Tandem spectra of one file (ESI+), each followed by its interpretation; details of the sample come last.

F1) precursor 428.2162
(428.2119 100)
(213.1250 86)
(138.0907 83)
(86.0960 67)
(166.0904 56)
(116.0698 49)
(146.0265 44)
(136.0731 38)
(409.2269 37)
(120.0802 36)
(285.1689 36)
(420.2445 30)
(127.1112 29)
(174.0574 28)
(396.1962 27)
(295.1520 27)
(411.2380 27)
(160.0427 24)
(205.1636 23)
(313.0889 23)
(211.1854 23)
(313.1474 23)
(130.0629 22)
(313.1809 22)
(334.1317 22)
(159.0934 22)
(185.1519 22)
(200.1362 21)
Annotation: Low-mass fragments fit 120.0802 C8H10N+, 116.0698 C5H10NO2+, 86.0960 C5H12N+. Often a marker: 120.0802 (phenylalanine immonium), 86.0960 (leucine or isoleucine immonium); isomers are possible. Formula: undetermined. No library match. RT = 234 s

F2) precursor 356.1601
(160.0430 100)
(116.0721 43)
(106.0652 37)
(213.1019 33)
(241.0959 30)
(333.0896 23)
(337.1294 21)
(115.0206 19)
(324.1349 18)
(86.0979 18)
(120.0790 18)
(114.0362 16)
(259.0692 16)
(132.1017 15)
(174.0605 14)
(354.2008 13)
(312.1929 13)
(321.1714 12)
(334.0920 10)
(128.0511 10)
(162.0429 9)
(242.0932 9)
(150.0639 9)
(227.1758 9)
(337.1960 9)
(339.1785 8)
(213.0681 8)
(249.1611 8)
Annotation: Best ion formula, uncertain: C19H22N3O4+. Some main peaks are unassigned, so the spectrum may be mixed. RT = 235 s

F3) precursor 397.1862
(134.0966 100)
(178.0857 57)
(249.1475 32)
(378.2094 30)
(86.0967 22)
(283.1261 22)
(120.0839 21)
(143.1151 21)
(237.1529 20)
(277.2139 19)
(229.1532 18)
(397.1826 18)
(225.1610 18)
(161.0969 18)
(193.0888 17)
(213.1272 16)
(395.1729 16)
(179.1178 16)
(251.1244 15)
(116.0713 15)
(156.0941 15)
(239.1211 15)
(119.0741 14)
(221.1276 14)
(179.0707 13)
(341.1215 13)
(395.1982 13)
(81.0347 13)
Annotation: Low-mass fragments fit 134.0966 C9H12N+, 116.0713 C5H10NO2+, 86.0967 C5H12N+. Often a marker: 86.0967 (leucine or isoleucine immonium); isomers are possible. Formula: undetermined. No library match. RT = 238 s

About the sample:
Species: Mus musculus
Acquired on: maXis
Preparation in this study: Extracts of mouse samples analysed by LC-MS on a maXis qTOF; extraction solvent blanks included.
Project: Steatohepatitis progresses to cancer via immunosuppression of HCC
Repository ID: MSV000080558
